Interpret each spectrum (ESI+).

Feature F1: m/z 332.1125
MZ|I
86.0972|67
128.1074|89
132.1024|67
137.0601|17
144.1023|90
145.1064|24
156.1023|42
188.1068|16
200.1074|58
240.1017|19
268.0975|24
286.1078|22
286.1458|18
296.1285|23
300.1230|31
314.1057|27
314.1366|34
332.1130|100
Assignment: C17H18NO6+; most likely C17H17NO6 as [M+H]+. No structure assigned. It comes off at 9.8 min.

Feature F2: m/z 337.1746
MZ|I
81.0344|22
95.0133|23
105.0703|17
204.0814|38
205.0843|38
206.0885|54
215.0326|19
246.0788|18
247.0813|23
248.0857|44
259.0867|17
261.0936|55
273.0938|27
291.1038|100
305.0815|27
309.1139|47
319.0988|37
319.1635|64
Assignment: Fragments with one fitting formula: 105.0703 C8H9+, 95.0133 C5H3O2+. It comes off at 9.8 min.

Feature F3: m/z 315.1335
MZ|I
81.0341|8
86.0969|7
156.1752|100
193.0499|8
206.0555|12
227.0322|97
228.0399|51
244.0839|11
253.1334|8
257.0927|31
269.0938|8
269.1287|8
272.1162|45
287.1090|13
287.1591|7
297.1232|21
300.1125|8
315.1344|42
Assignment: Tentative composition C17H19N2O4+. May be an in-source fragment. It comes off at 9.8 min.

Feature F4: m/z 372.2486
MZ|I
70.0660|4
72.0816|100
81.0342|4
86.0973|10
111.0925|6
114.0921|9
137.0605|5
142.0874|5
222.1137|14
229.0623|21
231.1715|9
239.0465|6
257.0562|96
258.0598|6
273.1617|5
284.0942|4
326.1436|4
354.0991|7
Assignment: C18H34N3O5+; most likely C18H33N3O5 as [M+H]+. No structure assigned. It comes off at 9.8 min.

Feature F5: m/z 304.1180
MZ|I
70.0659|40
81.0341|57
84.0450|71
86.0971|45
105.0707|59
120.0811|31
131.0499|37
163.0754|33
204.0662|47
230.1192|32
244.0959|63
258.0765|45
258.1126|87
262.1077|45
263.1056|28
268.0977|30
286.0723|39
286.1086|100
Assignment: Precursor loses H2O to 286.1086, C2H2O to 262.1077, CH2O2 to 258.1126, C2H6O to 258.0765. Fragments with one fitting formula: 120.0811 C8H10N+, 105.0707 C8H9+, 86.0971 C5H12N+, 84.0450 C4H6NO+, 81.0341 C5H5O+, 70.0659 C4H8N+. Possible markers: 120.0811 (phenylalanine immonium), 86.0971 (leucine or isoleucine immonium), 84.0450 (glutamate or glutamine fragment). It comes off at 9.8 min.

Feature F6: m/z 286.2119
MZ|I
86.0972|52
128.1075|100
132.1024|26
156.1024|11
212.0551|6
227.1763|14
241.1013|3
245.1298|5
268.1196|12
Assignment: Tentative composition C14H28N3O3+. Another ion of the same compound would help confirm this. It comes off at 9.8 min.
Peak assignments: 86.0972: C5H12N+ | 128.1075: C7H14NO+ (C7H14N2O2 lost) | 132.1024: C6H14NO2+ (C8H14N2O lost) | 156.1024: C8H14NO2+ (C6H14N2O lost) | 227.1763: C12H23N2O2+ (C2H5NO lost)

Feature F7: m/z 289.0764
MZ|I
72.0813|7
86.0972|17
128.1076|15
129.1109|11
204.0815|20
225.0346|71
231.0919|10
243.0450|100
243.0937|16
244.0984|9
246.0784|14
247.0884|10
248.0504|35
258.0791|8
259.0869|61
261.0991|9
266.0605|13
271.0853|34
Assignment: Fragments with one fitting formula: 86.0972 C5H12N+, 72.0813 C4H10N+. Possible markers: 86.0972 (leucine or isoleucine immonium). It comes off at 9.8 min.

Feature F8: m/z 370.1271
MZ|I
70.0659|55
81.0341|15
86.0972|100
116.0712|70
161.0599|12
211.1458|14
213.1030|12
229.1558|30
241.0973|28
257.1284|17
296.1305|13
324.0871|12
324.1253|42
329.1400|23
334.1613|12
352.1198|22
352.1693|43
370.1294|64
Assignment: Precursor loses C2H6O to 324.0871. Fragments with one fitting formula: 116.0712 C5H10NO2+, 86.0972 C5H12N+, 81.0341 C5H5O+, 70.0659 C4H8N+. Possible markers: 86.0972 (leucine or isoleucine immonium), 70.0659 (proline immonium). It comes off at 9.8 min.

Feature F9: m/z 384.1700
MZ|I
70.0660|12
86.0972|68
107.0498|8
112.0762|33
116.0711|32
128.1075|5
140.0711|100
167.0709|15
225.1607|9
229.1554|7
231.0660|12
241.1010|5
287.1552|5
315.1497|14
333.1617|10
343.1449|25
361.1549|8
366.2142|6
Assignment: Fragments with one fitting formula: 140.0711 C7H10NO2+, 116.0711 C5H10NO2+, 112.0762 C6H10NO+, 107.0498 C7H7O+, 86.0972 C5H12N+, 70.0660 C4H8N+. Possible markers: 86.0972 (leucine or isoleucine immonium). It comes off at 9.8 min.

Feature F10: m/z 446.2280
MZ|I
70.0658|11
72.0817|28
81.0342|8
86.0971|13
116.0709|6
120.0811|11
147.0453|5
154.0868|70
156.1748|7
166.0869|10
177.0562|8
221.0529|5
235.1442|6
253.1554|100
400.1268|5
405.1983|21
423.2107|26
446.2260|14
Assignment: Fragments with one fitting formula: 154.0868 C8H12NO2+, 120.0811 C8H10N+, 116.0709 C5H10NO2+, 86.0971 C5H12N+, 81.0342 C5H5O+, 70.0658 C4H8N+. Formula candidates: C23H32N3O6+, score 0.17. It comes off at 9.8 min.

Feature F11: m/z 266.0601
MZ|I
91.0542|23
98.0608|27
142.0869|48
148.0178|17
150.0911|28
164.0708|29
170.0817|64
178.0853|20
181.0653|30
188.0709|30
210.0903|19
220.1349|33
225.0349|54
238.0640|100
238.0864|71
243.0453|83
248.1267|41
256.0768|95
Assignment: Fragments with one fitting formula: 98.0608 C5H8NO+, 91.0542 C7H7+. Possible markers: 91.0542 (benzyl or tropylium). It comes off at 9.8 min.

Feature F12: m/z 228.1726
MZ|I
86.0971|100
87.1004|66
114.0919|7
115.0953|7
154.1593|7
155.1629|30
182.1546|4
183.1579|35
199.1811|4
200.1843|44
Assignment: Fragments with one fitting formula: 154.1593 C10H20N+, 114.0919 C6H12NO+, 86.0971 C5H12N+. Possible markers: 86.0971 (leucine or isoleucine immonium). It comes off at 9.8 min.

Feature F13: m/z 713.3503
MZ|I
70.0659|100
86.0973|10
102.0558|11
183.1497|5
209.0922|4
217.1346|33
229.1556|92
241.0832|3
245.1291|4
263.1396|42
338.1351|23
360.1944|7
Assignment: Fragments with one fitting formula: 102.0558 C4H8NO2+, 86.0973 C5H12N+, 70.0659 C4H8N+. Possible markers: 70.0659 (proline immonium). It comes off at 9.8 min.

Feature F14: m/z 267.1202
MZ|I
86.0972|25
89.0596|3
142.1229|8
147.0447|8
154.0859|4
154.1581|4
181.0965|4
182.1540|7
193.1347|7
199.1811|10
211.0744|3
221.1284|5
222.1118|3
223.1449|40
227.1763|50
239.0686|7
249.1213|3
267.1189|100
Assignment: Fragments with one fitting formula: 89.0596 C4H9O2+. It comes off at 9.8 min.

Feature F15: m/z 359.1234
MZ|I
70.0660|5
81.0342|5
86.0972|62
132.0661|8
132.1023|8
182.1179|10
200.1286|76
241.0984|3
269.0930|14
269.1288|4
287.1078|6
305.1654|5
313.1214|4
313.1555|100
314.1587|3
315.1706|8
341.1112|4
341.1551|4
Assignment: Tentative composition C18H19N2O6+. A better scan would help confirm this. It comes off at 9.8 min.

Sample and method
Source given for the study: cereal vinegar sediment (food)
Instrument: Q Exactive HF-X
Preparation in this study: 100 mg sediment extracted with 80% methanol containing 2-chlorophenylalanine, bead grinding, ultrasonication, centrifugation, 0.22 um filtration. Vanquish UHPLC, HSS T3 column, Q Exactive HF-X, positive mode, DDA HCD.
Material: cereal vinegar sediment
Extract: 80% methanol
Method: positive mode, HSS T3, Q Exactive HF-X
Dataset: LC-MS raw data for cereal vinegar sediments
